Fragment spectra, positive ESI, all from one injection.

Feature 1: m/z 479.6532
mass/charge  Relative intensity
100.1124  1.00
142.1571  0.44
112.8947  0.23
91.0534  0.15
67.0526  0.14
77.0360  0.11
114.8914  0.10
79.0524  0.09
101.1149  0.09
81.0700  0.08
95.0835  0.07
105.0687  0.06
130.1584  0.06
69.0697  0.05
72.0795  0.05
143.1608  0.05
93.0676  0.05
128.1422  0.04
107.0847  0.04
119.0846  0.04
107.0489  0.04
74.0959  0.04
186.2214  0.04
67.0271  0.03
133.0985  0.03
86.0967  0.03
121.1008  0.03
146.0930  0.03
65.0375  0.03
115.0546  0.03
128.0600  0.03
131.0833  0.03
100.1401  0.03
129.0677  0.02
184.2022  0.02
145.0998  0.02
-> Fragments with one fitting formula: 100.1124 C6H14N+, 81.0700 C6H9+, 69.0697 C5H9+. It comes off at 9.8 min.

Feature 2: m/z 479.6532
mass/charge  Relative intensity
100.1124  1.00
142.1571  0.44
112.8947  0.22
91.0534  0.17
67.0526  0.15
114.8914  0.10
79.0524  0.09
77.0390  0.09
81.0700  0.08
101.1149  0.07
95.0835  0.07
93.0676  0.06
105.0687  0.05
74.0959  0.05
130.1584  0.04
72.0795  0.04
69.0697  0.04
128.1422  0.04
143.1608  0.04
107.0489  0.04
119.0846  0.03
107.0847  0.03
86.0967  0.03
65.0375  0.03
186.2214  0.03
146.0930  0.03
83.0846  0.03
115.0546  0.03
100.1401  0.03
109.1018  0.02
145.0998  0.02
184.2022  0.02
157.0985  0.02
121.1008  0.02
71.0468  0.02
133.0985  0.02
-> Fragments with one fitting formula: 100.1124 C6H14N+, 81.0700 C6H9+, 77.0390 C6H5+. It comes off at 9.8 min.

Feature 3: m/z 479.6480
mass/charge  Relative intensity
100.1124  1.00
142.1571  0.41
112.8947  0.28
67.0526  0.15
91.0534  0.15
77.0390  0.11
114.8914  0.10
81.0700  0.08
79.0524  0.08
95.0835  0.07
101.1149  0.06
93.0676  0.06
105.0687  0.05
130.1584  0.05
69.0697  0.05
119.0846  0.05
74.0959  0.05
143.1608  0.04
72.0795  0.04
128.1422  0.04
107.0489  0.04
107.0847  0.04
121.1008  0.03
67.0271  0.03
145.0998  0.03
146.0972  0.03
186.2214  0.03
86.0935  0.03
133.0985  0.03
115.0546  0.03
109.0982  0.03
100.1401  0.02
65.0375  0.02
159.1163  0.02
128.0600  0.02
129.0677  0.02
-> Fragments with one fitting formula: 100.1124 C6H14N+, 81.0700 C6H9+, 77.0390 C6H5+, 69.0697 C5H9+. It comes off at 9.8 min.

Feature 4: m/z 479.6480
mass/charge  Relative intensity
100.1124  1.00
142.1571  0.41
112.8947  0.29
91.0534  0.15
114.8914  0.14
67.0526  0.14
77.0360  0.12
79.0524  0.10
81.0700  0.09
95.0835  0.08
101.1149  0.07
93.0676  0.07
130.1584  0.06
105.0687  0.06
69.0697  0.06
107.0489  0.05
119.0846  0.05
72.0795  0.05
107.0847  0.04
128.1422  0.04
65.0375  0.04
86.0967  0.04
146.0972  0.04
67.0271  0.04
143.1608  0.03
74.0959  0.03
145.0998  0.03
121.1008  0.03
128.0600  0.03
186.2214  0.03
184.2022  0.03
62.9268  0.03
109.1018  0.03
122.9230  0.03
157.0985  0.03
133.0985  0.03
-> Fragments with one fitting formula: 107.0489 C7H7O+, 100.1124 C6H14N+, 81.0700 C6H9+, 69.0697 C5H9+. It comes off at 9.8 min.

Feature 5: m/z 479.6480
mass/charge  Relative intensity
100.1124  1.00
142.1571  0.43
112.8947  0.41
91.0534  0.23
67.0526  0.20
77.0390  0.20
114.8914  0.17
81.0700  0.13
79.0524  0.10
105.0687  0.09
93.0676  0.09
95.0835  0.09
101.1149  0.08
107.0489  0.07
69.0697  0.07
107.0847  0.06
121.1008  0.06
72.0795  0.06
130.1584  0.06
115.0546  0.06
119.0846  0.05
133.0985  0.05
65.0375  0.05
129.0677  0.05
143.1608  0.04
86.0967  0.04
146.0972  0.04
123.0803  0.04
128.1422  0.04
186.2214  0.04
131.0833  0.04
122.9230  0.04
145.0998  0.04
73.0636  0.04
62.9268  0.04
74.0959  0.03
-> Fragments with one fitting formula: 121.1008 C9H13+, 115.0546 C9H7+, 107.0489 C7H7O+, 100.1124 C6H14N+, 81.0700 C6H9+, 77.0390 C6H5+, 69.0697 C5H9+. It comes off at 9.8 min.

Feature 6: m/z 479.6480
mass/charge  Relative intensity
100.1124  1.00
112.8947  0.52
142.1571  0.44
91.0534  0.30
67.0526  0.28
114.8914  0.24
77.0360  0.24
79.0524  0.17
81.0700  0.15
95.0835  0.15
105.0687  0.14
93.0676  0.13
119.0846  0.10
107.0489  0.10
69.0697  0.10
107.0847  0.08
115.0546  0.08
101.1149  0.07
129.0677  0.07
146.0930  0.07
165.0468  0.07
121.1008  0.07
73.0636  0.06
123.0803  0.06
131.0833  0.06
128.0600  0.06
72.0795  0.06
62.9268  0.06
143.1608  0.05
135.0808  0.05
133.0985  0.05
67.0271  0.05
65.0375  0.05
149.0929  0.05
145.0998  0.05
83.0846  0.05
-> Fragments with one fitting formula: 146.0930 C5H12N3O2+, 135.0808 C9H11O+, 123.0803 C8H11O+, 121.1008 C9H13+, 115.0546 C9H7+, 107.0489 C7H7O+, 100.1124 C6H14N+, 81.0700 C6H9+, 69.0697 C5H9+. It comes off at 9.9 min.

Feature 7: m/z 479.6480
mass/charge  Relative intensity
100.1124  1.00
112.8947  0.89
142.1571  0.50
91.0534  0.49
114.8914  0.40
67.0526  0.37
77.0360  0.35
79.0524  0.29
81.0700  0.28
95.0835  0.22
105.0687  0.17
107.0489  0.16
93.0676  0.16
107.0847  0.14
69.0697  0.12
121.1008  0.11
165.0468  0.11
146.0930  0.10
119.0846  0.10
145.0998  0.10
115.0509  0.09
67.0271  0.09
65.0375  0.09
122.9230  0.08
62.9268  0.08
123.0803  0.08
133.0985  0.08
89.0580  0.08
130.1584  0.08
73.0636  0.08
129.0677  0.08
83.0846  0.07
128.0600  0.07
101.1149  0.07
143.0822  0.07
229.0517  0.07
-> Fragments with one fitting formula: 146.0930 C5H12N3O2+, 123.0803 C8H11O+, 121.1008 C9H13+, 107.0489 C7H7O+, 100.1124 C6H14N+, 81.0700 C6H9+, 69.0697 C5H9+. It comes off at 9.9 min.

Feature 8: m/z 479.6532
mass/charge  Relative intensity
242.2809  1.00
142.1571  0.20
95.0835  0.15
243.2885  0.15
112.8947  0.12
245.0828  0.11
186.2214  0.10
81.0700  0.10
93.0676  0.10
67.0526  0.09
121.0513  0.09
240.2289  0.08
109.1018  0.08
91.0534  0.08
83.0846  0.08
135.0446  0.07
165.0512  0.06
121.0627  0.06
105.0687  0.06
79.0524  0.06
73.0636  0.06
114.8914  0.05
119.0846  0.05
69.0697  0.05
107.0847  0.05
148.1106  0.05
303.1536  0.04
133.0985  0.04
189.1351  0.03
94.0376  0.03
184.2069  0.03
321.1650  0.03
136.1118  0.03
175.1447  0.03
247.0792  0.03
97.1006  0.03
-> Fragments with one fitting formula: 121.0513 C5H5N4+, 81.0700 C6H9+, 69.0697 C5H9+. It comes off at 9.9 min.

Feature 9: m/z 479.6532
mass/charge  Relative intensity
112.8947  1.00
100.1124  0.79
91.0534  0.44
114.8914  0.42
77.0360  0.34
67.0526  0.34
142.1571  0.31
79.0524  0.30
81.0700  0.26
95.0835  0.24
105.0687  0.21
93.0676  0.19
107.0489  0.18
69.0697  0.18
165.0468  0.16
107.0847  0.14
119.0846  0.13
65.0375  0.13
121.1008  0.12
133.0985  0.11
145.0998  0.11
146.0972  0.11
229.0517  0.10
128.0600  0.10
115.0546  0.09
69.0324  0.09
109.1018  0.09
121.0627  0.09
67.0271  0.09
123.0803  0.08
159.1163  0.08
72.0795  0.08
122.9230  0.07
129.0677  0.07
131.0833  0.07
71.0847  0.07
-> Fragments with one fitting formula: 123.0803 C8H11O+, 121.1008 C9H13+, 115.0546 C9H7+, 107.0489 C7H7O+, 100.1124 C6H14N+, 81.0700 C6H9+, 69.0697 C5H9+. It comes off at 9.9 min.

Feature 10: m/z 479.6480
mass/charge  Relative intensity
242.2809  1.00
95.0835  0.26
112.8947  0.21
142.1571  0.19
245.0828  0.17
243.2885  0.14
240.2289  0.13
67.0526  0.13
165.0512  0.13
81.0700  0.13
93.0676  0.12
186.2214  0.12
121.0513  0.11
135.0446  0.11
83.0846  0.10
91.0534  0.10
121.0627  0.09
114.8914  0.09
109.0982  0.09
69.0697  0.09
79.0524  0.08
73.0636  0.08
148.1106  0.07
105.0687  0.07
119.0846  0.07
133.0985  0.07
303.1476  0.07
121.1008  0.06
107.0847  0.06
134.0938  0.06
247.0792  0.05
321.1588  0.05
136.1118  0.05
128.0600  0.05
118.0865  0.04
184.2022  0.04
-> Fragments with one fitting formula: 136.1118 C9H14N+, 121.1008 C9H13+, 121.0513 C5H5N4+, 81.0700 C6H9+, 69.0697 C5H9+. It comes off at 9.9 min.

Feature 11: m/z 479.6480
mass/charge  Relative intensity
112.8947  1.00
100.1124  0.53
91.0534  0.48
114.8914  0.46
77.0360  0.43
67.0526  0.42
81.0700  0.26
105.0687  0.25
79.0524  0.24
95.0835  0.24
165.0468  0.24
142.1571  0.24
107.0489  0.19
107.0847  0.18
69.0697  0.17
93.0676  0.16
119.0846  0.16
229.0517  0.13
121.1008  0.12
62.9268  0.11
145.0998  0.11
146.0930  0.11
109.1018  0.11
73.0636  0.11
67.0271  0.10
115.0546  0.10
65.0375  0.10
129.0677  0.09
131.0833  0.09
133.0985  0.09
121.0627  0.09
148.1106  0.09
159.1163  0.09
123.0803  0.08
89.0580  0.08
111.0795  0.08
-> Fragments with one fitting formula: 146.0930 C5H12N3O2+, 123.0803 C8H11O+, 121.1008 C9H13+, 115.0546 C9H7+, 107.0489 C7H7O+, 100.1124 C6H14N+, 81.0700 C6H9+, 69.0697 C5H9+. It comes off at 9.9 min.

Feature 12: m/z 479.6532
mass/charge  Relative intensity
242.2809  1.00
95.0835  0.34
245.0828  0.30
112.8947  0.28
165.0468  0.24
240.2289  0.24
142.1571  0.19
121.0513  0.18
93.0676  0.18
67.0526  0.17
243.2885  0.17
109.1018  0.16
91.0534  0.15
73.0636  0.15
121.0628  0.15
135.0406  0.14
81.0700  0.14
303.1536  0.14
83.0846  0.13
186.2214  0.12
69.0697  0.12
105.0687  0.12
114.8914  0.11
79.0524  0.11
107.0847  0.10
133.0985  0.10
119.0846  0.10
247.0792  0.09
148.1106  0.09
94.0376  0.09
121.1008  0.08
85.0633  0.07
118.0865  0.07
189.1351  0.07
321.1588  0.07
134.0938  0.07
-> Fragments with one fitting formula: 121.1008 C9H13+, 121.0513 C5H5N4+, 118.0865 C5H12NO2+, 81.0700 C6H9+, 69.0697 C5H9+. It comes off at 9.9 min.

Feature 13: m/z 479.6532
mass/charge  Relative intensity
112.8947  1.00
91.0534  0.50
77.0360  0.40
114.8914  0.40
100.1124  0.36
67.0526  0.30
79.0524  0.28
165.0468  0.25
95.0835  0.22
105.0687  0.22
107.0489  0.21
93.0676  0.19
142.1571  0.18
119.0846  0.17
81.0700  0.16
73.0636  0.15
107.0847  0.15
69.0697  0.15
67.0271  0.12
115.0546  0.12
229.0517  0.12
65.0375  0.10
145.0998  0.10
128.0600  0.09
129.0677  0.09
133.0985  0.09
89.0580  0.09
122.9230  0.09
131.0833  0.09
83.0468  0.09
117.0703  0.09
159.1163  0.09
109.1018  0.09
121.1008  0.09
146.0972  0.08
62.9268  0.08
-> Fragments with one fitting formula: 121.1008 C9H13+, 117.0703 C9H9+, 115.0546 C9H7+, 107.0489 C7H7O+, 100.1124 C6H14N+, 81.0700 C6H9+, 69.0697 C5H9+. It comes off at 9.9 min.

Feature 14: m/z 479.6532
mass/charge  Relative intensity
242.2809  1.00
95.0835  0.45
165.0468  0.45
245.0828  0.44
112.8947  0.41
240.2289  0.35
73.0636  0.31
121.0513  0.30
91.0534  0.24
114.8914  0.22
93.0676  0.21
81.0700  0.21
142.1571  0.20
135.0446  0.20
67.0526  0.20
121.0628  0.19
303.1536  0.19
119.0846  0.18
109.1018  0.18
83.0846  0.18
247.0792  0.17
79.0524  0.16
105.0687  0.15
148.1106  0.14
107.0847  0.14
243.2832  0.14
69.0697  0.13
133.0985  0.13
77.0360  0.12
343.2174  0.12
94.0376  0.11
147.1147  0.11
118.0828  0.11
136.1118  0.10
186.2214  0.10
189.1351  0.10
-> Fragments with one fitting formula: 136.1118 C9H14N+, 121.0513 C5H5N4+, 81.0700 C6H9+, 69.0697 C5H9+. It comes off at 9.9 min.

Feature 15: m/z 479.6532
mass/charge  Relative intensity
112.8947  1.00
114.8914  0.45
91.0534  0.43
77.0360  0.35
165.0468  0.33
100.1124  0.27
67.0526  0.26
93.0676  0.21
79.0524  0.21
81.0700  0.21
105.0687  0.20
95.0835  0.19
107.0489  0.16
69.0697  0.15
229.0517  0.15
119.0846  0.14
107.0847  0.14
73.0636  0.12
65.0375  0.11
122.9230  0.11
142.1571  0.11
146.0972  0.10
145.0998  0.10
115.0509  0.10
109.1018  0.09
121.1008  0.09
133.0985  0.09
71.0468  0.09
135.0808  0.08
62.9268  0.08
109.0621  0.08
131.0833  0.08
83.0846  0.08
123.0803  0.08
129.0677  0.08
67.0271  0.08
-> Fragments with one fitting formula: 135.0808 C9H11O+, 123.0803 C8H11O+, 121.1008 C9H13+, 107.0489 C7H7O+, 100.1124 C6H14N+, 81.0700 C6H9+, 69.0697 C5H9+. It comes off at 9.9 min.

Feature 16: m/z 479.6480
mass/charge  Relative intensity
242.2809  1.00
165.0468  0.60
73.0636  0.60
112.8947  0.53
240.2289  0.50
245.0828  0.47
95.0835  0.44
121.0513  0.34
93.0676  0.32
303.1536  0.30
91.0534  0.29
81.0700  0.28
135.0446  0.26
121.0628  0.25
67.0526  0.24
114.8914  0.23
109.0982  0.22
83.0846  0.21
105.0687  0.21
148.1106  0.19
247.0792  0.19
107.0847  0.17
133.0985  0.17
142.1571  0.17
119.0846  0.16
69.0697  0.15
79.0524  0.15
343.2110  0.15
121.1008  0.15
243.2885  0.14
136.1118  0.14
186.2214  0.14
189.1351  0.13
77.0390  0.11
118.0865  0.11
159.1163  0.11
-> Fragments with one fitting formula: 136.1118 C9H14N+, 121.1008 C9H13+, 121.0513 C5H5N4+, 118.0865 C5H12NO2+, 81.0700 C6H9+, 77.0390 C6H5+, 69.0697 C5H9+. It comes off at 9.9 min.

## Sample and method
Species named by the depositors: Water
Preparation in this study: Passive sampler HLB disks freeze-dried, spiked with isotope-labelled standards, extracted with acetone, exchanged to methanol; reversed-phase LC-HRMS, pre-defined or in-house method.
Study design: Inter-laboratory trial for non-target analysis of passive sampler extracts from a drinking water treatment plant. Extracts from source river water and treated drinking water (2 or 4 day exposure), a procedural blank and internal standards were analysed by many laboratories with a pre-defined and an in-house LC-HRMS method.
Material: drinking water passive sampler extract
Method: in-house method, reversed-phase LC-HRMS
